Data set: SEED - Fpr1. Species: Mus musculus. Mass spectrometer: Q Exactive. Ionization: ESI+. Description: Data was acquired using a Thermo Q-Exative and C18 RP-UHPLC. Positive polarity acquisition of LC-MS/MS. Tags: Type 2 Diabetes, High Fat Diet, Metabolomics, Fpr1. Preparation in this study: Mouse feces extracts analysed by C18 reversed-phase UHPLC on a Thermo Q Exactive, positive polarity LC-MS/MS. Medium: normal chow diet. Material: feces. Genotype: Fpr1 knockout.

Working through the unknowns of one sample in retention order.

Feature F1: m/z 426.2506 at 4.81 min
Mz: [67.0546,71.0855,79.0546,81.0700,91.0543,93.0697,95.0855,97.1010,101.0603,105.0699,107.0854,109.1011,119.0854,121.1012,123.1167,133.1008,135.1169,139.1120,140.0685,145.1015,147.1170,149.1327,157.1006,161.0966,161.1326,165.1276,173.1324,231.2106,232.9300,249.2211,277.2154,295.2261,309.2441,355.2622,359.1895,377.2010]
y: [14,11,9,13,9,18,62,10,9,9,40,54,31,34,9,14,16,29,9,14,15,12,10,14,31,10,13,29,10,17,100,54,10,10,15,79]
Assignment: Ion C19H40NO7S+, likely [M+NH4]+ of C19H36O7S; structure open. Confidence 0.73.
Annotated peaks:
- m/z 67.0546 C5H7+
- m/z 71.0855 C5H11+
- m/z 79.0546 C6H7+
- m/z 81.0700 C6H9+
- m/z 91.0543 C7H7+
- m/z 93.0697 C7H9+
- m/z 95.0855 C7H11+
- m/z 97.1010 C7H13+
- m/z 101.0603 C5H9O2+
- m/z 105.0699 C8H9+
- m/z 107.0854 C8H11+
- m/z 109.1011 C8H13+
- m/z 119.0854 C9H11+
- m/z 121.1012 C9H13+
- m/z 123.1167 C9H15+
- m/z 133.1008 C10H13+
- m/z 135.1169 C10H15+
- m/z 139.1120 C9H15O+
- m/z 145.1015 C11H13+
- m/z 147.1170 C11H15+
- m/z 149.1327 C11H17+
- m/z 157.1006 C12H13+
- m/z 161.0966 C11H13O+
- m/z 161.1326 C12H17+
- m/z 165.1276 C11H17O+
- m/z 173.1324 C13H17+
- m/z 231.2106 C17H27+
- m/z 249.2211 C17H29O+
- m/z 277.2154 C18H29O2+
- m/z 295.2261 C18H31O3+
- m/z 359.1895 C18H31O5S+
- m/z 377.2010 C18H33O6S+

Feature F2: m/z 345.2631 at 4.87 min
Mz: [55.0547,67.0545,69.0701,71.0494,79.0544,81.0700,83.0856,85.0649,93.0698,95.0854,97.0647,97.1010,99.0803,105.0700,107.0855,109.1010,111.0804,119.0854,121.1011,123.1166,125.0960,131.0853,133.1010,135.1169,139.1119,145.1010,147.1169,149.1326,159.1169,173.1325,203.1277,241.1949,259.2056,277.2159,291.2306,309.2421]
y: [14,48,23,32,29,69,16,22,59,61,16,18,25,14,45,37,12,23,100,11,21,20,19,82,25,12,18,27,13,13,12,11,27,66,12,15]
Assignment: Tentatively the lipid FA 18:1;O3 methyl ester (C19H36O5, [M+H]+). Confidence 0.52.
Annotated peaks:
- m/z 55.0547 C4H7+
- m/z 67.0545 C5H7+
- m/z 69.0701 C5H9+
- m/z 71.0494 C4H7O+
- m/z 79.0544 C6H7+
- m/z 81.0700 C6H9+
- m/z 83.0856 C6H11+
- m/z 85.0649 C5H9O+
- m/z 93.0698 C7H9+
- m/z 95.0854 C7H11+
- m/z 97.0647 C6H9O+
- m/z 97.1010 C7H13+
- m/z 99.0803 C6H11O+
- m/z 105.0700 C8H9+
- m/z 107.0855 C8H11+
- m/z 109.1010 C8H13+
- m/z 111.0804 C7H11O+
- m/z 119.0854 C9H11+
- m/z 121.1011 C9H13+
- m/z 123.1166 C9H15+
- m/z 125.0960 C8H13O+
- m/z 131.0853 C10H11+
- m/z 133.1010 C10H13+
- m/z 135.1169 C10H15+
- m/z 139.1119 C9H15O+
- m/z 145.1010 C11H13+
- m/z 147.1169 C11H15+
- m/z 149.1326 C11H17+
- m/z 159.1169 C12H15+
- m/z 173.1325 C13H17+
- m/z 203.1277 C10H19O4+
- m/z 241.1949 C18H25+
- m/z 259.2056 C18H27O+
- m/z 277.2159 C18H29O2+
- m/z 291.2306 C19H31O2+
- m/z 309.2421 C19H33O3+

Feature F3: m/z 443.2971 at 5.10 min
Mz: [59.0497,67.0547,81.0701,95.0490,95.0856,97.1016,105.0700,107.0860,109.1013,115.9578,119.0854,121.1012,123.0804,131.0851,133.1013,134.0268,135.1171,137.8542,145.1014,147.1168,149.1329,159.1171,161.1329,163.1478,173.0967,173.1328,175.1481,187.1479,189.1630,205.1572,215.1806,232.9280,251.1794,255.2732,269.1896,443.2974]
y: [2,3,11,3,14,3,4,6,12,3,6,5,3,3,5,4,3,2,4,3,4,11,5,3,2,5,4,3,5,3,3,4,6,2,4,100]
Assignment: Fragments with one fitting formula: 173.1328 C13H17+, 163.1478 C12H19+, 161.1329 C12H17+, 159.1171 C12H15+, 149.1329 C11H17+, 147.1168 C11H15+, 145.1014 C11H13+, 135.1171 C10H15+, 133.1013 C10H13+, 131.0851 C10H11+, 123.0804 C8H11O+, 121.1012 C9H13+, 119.0854 C9H11+, 109.1013 C8H13+, 107.0860 C8H11+, 105.0700 C8H9+, 97.1016 C7H13+, 95.0856 C7H11+, 81.0701 C6H9+, 67.0547 C5H7+, 59.0497 C3H7O+.

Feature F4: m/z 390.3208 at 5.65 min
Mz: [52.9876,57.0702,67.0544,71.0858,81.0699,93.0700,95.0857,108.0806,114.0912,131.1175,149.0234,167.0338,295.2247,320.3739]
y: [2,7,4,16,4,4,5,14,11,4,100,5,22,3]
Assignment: Fragments with one fitting formula: 108.0806 C7H10N+, 71.0858 C5H11+, 57.0702 C4H9+.

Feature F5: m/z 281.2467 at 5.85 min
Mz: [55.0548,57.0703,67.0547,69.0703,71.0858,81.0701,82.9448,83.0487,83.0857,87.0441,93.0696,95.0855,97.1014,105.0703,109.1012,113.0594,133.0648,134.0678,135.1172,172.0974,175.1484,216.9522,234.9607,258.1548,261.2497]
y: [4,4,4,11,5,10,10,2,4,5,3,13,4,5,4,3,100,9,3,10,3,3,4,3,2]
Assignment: Ion formula C18H33O2+; adduct and structure open.

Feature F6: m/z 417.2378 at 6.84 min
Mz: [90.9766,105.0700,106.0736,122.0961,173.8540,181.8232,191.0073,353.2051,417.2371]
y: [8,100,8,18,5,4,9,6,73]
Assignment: Fragments with one fitting formula: 122.0961 C8H12N+, 105.0700 C8H9+.

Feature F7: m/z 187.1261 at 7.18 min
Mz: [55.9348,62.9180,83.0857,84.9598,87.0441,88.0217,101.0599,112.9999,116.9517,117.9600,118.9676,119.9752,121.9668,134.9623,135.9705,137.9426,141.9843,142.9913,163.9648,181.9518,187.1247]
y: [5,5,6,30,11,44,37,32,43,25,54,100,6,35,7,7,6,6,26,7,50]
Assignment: Best ion formula, uncertain: C9H19N2S+. Much of the strong signal is not assigned to this ion.
